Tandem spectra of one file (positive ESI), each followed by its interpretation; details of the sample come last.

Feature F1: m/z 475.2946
S (> 25 %): 307.1081 [C16H20O4P+],363.1704 [C20H28O4P+]
M (5–25 %): 57.0703 [C4H9+],251.0459 [C12H12O4P+]
W (≤ 5 %): 419.2328
Tentatively bis(2,4-ditert-butylphenyl) hydrogen phosphate, CC(C)(C)c1ccc(OP(=O)(O)Oc2ccc(C(C)(C)C)cc2C(C)(C)C)c(C(C)(C)C)c1 (C28H43O4P, [M+H]+). Class: Organic phosphoric acids and derivatives. RT 1374 s.
Ranked candidates for C28H43O4P [M+H]+: bis(2,4-ditert-butylphenyl) hydrogen phosphate, CC(C)(C)c1ccc(OP(=O)(O)Oc2ccc(C(C)(C)C)cc2C(C)(C)C)c(C(C)(C)C)c1: 59%; none of these: 41%

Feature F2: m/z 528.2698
S (> 25 %): 57.0341 [C3H5O+],103.0388 [C4H7O3+]
M (5–25 %): 67.0547 [C5H7+],71.0860 [C5H11+],74.0965 [C4H12N+],81.0700 [C6H9+],91.0546 [C7H7+],93.0701 [C7H9+],95.0856 [C7H11+],105.0700 [C8H9+],117.0694 [C9H9+],119.0848 [C9H11+],131.0851 [C10H11+],145.1007 [C11H13+],157.0486 [C7H9O4+],277.1813 [C20H23N+•],387.2528 [C24H35O4+],417.7216
Likely formula C26H42NO8P ([M+H]+, ion C26H43NO8P+). Class: Glycerophospholipids. RT 1381 s.

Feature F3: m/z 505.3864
S (> 25 %): 67.0547 [C5H7+],69.0703 [C5H9+],81.0702 [C6H9+],83.0858 [C6H11+],93.0698 [C7H9+],95.0856 [C7H11+],97.1015 [C7H13+],107.0854 [C8H11+],121.1008 [C9H13+],123.1165 [C9H15+],135.1162 [C10H15+],149.1319 [C11H17+]
M (5–25 %): 79.0544 [C6H7+],109.1013 [C8H13+],111.1168 [C8H15+],133.1007 [C10H13+],237.2202 [C16H29O+],299.1824
Ion formula probably C31H53O5+. RT 1379 s.

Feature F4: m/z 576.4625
S (> 25 %): 55.0548 [C4H7+],57.0704 [C4H9+],67.0546 [C5H7+],69.0702 [C5H9+],81.0701 [C6H9+],83.0857 [C6H11+],95.0856 [C7H11+],97.1012 [C7H13+],102.1276 [C6H16N+],109.1010 [C8H13+],121.1008 [C9H13+],135.1162 [C10H15+],334.2391,352.2495
M (5–25 %): 93.0701 [C7H9+],96.0887,123.1163 [C9H15+],124.0058 [C2H6NO3S+]
Likely formula C32H65NO5S ([M+H]+, ion C32H66NO5S+). Class: Fatty Acyls. A better scan would help confirm this. RT 1366 s.

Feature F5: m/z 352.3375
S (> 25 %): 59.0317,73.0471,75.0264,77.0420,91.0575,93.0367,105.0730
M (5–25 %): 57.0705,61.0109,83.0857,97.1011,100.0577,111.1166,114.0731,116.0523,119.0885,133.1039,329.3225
Low-mass fragments fit 111.1166 C8H15+, 97.1011 C7H13+, 83.0857 C6H11+. RT 1375 s.

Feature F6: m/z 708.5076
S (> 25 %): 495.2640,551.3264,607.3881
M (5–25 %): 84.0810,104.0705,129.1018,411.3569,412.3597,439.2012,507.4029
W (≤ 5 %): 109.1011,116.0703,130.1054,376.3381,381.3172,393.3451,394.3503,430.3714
Low-mass fragments fit 129.1018 C6H13N2O+, 104.0705 C4H10NO2+, 84.0810 C5H10N+. RT 1368 s.

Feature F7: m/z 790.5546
S (> 25 %): 104.0706 [C4H10NO2+],589.5165 [C38H69O4+]
M (5–25 %): 56.0501 [C3H6N+],67.0547 [C5H7+],69.0702 [C5H9+],81.0701 [C6H9+],83.0858 [C6H11+],95.0857 [C7H11+],97.1012 [C7H13+],109.1011 [C8H13+],121.1010 [C9H13+],123.1166 [C9H15+],128.1181,135.1163 [C10H15+],237.2207 [C16H29O+]
W (≤ 5 %): 57.0703,111.1166 [C8H15+],149.1321 [C11H17+]
Likely the lipid PS 36:1 (C42H80NO10P, [M+H]+). RT 1375 s.

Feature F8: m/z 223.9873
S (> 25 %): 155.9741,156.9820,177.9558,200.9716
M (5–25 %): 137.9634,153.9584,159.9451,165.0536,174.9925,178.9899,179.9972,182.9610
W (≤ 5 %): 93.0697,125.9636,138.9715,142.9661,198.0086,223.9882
Likely inorganic or metal-containing ion. RT 1380 s.

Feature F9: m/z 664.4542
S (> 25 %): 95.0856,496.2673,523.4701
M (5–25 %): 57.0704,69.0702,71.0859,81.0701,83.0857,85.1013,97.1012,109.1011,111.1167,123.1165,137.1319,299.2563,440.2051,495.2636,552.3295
Formula candidates: C34H67NO9P+ (score 0.13, explains 89%). Low-mass fragments fit 137.1319 C10H17+, 123.1165 C9H15+, 111.1167 C8H15+, 109.1011 C8H13+, 97.1012 C7H13+, 95.0856 C7H11+, 85.1013 C6H13+, 83.0857 C6H11+, 81.0701 C6H9+, 71.0859 C5H11+, 69.0702 C5H9+, 57.0704 C4H9+. RT 1370 s.

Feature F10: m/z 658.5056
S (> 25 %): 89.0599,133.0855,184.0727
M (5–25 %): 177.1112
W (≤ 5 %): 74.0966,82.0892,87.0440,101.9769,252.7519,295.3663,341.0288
Low-mass fragments fit 133.0855 C6H13O3+, 89.0599 C4H9O2+. Possible markers: 133.0855 (polyethylene glycol unit), 89.0599 (polyethylene glycol unit). RT 1372 s.

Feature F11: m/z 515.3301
S (> 25 %): 145.0601 [C5H9N2O3+],233.2250,280.2622 [C18H34NO+],308.2567,395.2895 [C22H39N2O4+]
M (5–25 %): 66.8990,81.0700 [C6H9+],89.0597 [C4H9O2+],97.1010 [C7H13+],106.0497 [C3H8NO3+],251.2363 [C17H31O+]
W (≤ 5 %): 83.0857 [C6H11+],85.0283,95.0858,109.1012 [C8H13+],111.1176,133.0855 [C6H13O3+],413.2991 [C22H41N2O5+]
Likely formula C26H46N2O8 ([M+H]+, ion C26H47N2O8+). RT 1369 s.

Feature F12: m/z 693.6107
S (> 25 %): 70.0655 [C4H8N+],115.0864 [C5H11N2O+]
M (5–25 %): 116.0704 [C5H10NO2+],361.3198 [C23H41N2O+],379.3302 [C23H43N2O2+],380.3142 [C23H42NO3+],397.3408 [C23H45N2O3+]
W (≤ 5 %): 83.0858,97.0759,97.1013,133.0968,141.0653,157.0961,159.0759,265.2517 [C18H33O+],333.3241,411.3565,415.3503
Likely formula C42H80N2O5 ([M+H]+, ion C42H81N2O5+). Class: Carboxylic acids and derivatives. RT 1377 s.
Ranked candidates for C42H80N2O5 [M+H]+: CCCCCCCCCCCCCCCC(CC(=O)NC(CCCN)C(=O)O)OC(=O)CCCCCCCCCC1CC1CCCCCC: 24%; CCCCCCCCCC=CCCCCCCCC(=O)OC(CCCCCCCCC)CCCCCCCC(=O)NC(CCCN)C(=O)O: 3%; CCCCCCCCC=CCCCCCCCCC(=O)OC(CCCCCCCCCCCCCCC)CC(=O)NC(CCCN)C(=O)O (in silico): 3%; none of these: 70%

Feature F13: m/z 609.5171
S (> 25 %): 115.0864 [C5H11N2O+],454.3589
M (5–25 %): 58.0657 [C3H8N+],67.0546 [C5H7+],70.0655 [C4H8N+],95.0857 [C7H11+],109.1011 [C8H13+],110.1047,173.1168 [C9H17O3+],184.0727 [C9H12O4+•],336.2391,337.2404,349.2831,350.2671 [C21H36NO3+],367.2943 [C21H39N2O3+],468.3779
W (≤ 5 %): 81.0700,351.2977
Likely formula C36H68N2O5 ([M+H]+, ion C36H69N2O5+). Class: Carboxylic acids and derivatives. RT 1379 s.
Ranked candidates for C36H68N2O5 [M+H]+: CCCCCCC=CC(CCCCCCC(=O)NC(CCCN)C(=O)O)OC(=O)CCCCCCCCCCCCCC: 17%; CCCCCCC=CCCCCCCCC(=O)OC(CCCCCCC)CCCCCCC(=O)NC(CCCN)C(=O)O: 3%; none of these: 80%

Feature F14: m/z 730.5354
S (> 25 %): 58.0657 [C3H8N+],81.0701 [C6H9+],95.0856 [C7H11+],536.5015 [C34H66NO3+],575.5009 [C37H67O4+]
M (5–25 %): 67.0546 [C5H7+],69.0702 [C5H9+],83.0857 [C6H11+],97.1012 [C7H13+],109.1011 [C8H13+],111.1167 [C8H15+],121.1009 [C9H13+],123.1164 [C9H15+],135.1163 [C10H15+],184.0726 [C5H15NO4P+],237.2201 [C16H29O+],265.2515 [C18H33O+],310.3091 [C20H40NO+]
Ion formula probably C40H77NO8P+. RT 1381 s.

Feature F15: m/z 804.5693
S (> 25 %): 66.9639,73.0287 [C3H5O2+],89.0598,104.0705 [C4H10NO2+],184.0727 [C5H15NO4P+],603.5335 [C39H71O4+]
M (5–25 %): 67.0546 [C5H7+],69.0704 [C5H9+],81.0700 [C6H9+],95.0854 [C7H11+],97.1011 [C7H13+],109.1011 [C8H13+],133.0855,135.1164 [C10H15+],201.0083,265.2519 [C18H33O+],551.3096,589.5157
Likely formula C43H82NO10P ([M+H]+, ion C43H83NO10P+). Class: Glycerophospholipids. RT 1371 s.
Ranked candidates for C43H82NO10P [M+H]+: CCCCCCCCC=CCCCCCCCC(=O)OCC(COP(=O)(O)OCC(N)(CO)CO)OC(=O)CCCCCCCC=CCCCCCCCC: 15%; CCCCCCCCC=CCCCCCCCC(=O)OCC(COP(=O)(O)OCCNCC(O)O)OC(=O)CCCCCCCC=CCCCCCCCC (in silico): 8%; none of these: 77%

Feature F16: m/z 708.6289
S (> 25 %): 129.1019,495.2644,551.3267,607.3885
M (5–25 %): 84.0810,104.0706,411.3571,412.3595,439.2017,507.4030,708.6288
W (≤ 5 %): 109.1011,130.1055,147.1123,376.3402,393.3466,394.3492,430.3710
Low-mass fragments fit 129.1019 C6H13N2O+, 104.0706 C4H10NO2+, 84.0810 C5H10N+. RT 1371 s.

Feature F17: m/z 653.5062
S (> 25 %): 106.0498 [C3H8NO3+],145.0602 [C5H9N2O3+],233.2255 [C17H29+],280.2622 [C18H34NO+],308.2570 [C19H34NO2+],395.2887 [C22H39N2O4+]
M (5–25 %): 60.0449 [C2H6NO+],81.0701 [C6H9+],83.0857 [C6H11+],95.0856 [C7H11+],97.1011 [C7H13+],109.1010 [C8H13+],115.0864 [C5H11N2O+],135.1163 [C10H15+],251.2359 [C17H31O+],298.2729 [C18H36NO2+],326.2672,413.2998 [C22H41N2O5+]
Tentatively CCCCCC=CCCCCCCCC(=O)OC(CCCCCCCC)CCCCCCCC(=O)NCC(=O)NC(CO)C(=O)O or a related isomer (C37H68N2O7, [M+H]+). Class: Carboxylic acids and derivatives. RT 1375 s.
Ranked candidates for C37H68N2O7 [M+H]+: CC(C)CCCCCCCC=CCCC(=O)OC(CCCCCCCCCCCC(C)C)CC(=O)NCC(=O)NC(CO)C(=O)O: 30%; CCCCCC=CCCCCCCCC(=O)OC(CCCCCCCC)CCCCCCCC(=O)NCC(=O)NC(CO)C(=O)O: 8%; none of these: 62%

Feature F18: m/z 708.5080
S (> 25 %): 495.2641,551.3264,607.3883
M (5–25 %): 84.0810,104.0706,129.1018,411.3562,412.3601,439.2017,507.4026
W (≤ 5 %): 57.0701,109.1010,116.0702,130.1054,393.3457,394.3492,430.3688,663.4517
Low-mass fragments fit 129.1018 C6H13N2O+, 104.0706 C4H10NO2+, 84.0810 C5H10N+. RT 1378 s.

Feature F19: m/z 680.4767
S (> 25 %): 495.2643 [C30H40O4P+],551.3267 [C34H48O4P+]
M (5–25 %): 115.0865,439.2006,523.2926,607.3879 [C38H56O4P+ loss of C4H11N]
W (≤ 5 %): 50.0201,74.0968,108.9930,182.0738,184.0726 [C5H15NO4P+],218.2295,248.2865,256.7335,434.3073,468.2419,470.1608,579.3608
Tentatively Tris(2,4-di-tert-butylphenyl)phosphate, CC(C)(C)c1ccc(OP(=O)(Oc2ccc(C(C)(C)C)cc2C(C)(C)C)Oc2ccc(C(C)(C)C)cc2C(C)(C)C)c(C(C)(C)C)c1 (C42H63O4P, [M+NH4]+). Class: Organic phosphoric acids and derivatives. RT 1374 s.
Ranked candidates for C42H63O4P [M+NH4]+: Tris(2,4-di-tert-butylphenyl)phosphate, CC(C)(C)c1ccc(OP(=O)(Oc2ccc(C(C)(C)C)cc2C(C)(C)C)Oc2ccc(C(C)(C)C)cc2C(C)(C)C)c(C(C)(C)C)c1: 62%; none of these: 38%

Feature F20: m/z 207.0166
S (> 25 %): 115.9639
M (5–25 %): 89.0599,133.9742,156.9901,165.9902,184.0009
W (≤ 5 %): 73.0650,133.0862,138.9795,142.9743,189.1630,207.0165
Likely inorganic or metal-containing ion. RT 1370 s.

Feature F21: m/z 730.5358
S (> 25 %): 58.0657 [C3H8N+],81.0701 [C6H9+],95.0856 [C7H11+],536.5018 [C34H66NO3+],575.5010 [C37H67O4+]
M (5–25 %): 67.0546 [C5H7+],69.0703 [C5H9+],83.0857 [C6H11+],97.1012 [C7H13+],109.1011 [C8H13+],121.1009 [C9H13+],135.1163 [C10H15+],184.0726 [C5H15NO4P+],237.2203 [C16H29O+],244.2263 [C14H30NO2+],265.2515 [C18H33O+],292.2984 [C20H38N+],310.3087
Ion formula probably C40H77NO8P+. RT 1367 s.

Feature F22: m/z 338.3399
S (> 25 %): 57.0704 [C4H9+],69.0702 [C5H9+],71.0859 [C5H11+],81.0701 [C6H9+],83.0858 [C6H11+],85.1014 [C6H13+],95.0856 [C7H11+],97.1013 [C7H13+],100.0759 [C5H10NO+],109.1012 [C8H13+],111.1167 [C8H15+],114.0913 [C6H12NO+],121.1010 [C9H13+],135.1163 [C10H15+],149.1319 [C11H17+],303.3033 [C22H39+ loss of H2O + NH3],321.3138 [C22H41O+ loss of NH3],338.3401 [precursor]
Likely formula C22H43NO ([M+H]+, ion C22H44NO+). Class: Fatty Acyls. RT 1374 s.

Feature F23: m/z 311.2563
S (> 25 %): 69.0702 [C5H9+],81.0701 [C6H9+],83.0858 [C6H11+],95.0856 [C7H11+],97.1013 [C7H13+],121.1008 [C9H13+],135.1164 [C10H15+],311.2575 [precursor]
M (5–25 %): 55.0547 [C4H7+],57.0339 [C3H5O+],57.0704 [C4H9+],67.0546 [C5H7+],67.8954,71.0858 [C5H11+],85.1013 [C6H13+],93.0700 [C7H9+],109.1012 [C8H13+],111.1170 [C8H15+]
Tentatively the lipid MG 16:1 (C19H36O4, [M+H-H2O]+). RT 1375 s.

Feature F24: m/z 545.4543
S (> 25 %): 67.0547 [C5H7+],69.0703 [C5H9+],81.0702 [C6H9+],83.0858 [C6H11+],93.0699 [C7H9+],95.0856 [C7H11+],97.1012 [C7H13+],109.1011 [C8H13+],121.1009 [C9H13+],123.1164 [C9H15+],135.1164 [C10H15+],545.4542 [precursor]
M (5–25 %): 55.0548 [C4H7+],57.0705 [C4H9+],79.0545 [C6H7+],107.0854 [C8H11+],137.1320 [C10H17+],149.1324 [C11H17+]
Ion formula probably C35H61O4+. RT 1378 s.

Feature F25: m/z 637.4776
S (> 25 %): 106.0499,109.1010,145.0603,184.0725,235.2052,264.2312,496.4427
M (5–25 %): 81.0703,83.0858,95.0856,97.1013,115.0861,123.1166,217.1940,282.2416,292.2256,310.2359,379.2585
Low-mass fragments fit 145.0603 C5H9N2O3+, 123.1166 C9H15+, 115.0861 C5H11N2O+, 109.1010 C8H13+, 106.0499 C3H8NO3+, 97.1013 C7H13+, 95.0856 C7H11+, 83.0858 C6H11+, 81.0703 C6H9+. RT 1374 s.

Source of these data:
Sample origin: Planococcus maritimus
Instrument: Q Exactive Plus
Preparation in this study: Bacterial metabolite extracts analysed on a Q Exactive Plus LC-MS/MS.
Setting: Wadden Sea isolate
Material: bacterial metabolite extract
Data set: microbeMASST submission MPI Bremen
Keywords: Bacteria, Metabolite extract
